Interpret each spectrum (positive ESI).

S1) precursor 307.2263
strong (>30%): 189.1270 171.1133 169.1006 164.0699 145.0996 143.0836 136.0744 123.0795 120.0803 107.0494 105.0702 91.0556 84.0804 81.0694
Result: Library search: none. No confident formula. Small ions: 105.0702 C8H9+, 84.0804 C5H10N+. Eluted at 3.5 min.

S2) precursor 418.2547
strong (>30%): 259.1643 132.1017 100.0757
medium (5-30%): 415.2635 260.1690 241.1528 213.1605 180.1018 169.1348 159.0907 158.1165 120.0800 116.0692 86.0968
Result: Best ion formula, uncertain: C19H36N3O7+. Confidence 0.58. Eluted at 3.7 min.
Peak formulas, by exact mass: 86.0968 C5H12N+ | 100.0757 C5H10NO+ | 116.0692 C5H10NO2+ | 120.0800 C8H10N+ | 132.1017 C6H14NO2+ | 158.1165 C8H16NO2+ | 159.0907 C10H11N2+ | 169.1348 C9H17N2O+ | 180.1018 C10H14NO2+ | 213.1605 C11H21N2O2+ | 241.1528 C12H21N2O3+ | 259.1643 C12H23N2O4+

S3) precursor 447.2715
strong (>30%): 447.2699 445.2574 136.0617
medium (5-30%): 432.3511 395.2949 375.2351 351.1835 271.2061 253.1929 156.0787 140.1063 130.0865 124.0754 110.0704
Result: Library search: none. No confident formula. Eluted at 4.5 min.

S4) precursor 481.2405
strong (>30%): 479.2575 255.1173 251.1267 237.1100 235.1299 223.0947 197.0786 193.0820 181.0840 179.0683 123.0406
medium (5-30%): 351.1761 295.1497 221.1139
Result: Best ion formula, uncertain: C23H38NaO9+. Another ion of the same compound would help confirm this. Confidence 0.61. Eluted at 11.9 min.
Peak formulas, by exact mass: 123.0406 C5H8NaO2+ | 193.0820 C9H14NaO3+ | 221.1139 C11H18NaO3+ | 295.1497 C14H24NaO5+

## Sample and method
Organism or sample type: Mus musculus
Instrument: maXis
Preparation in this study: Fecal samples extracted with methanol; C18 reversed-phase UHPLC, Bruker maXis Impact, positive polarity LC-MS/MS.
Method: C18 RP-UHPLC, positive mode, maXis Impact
Material: feces
Extract: methanol
Dataset: SEED Mouse Fecal
Accession: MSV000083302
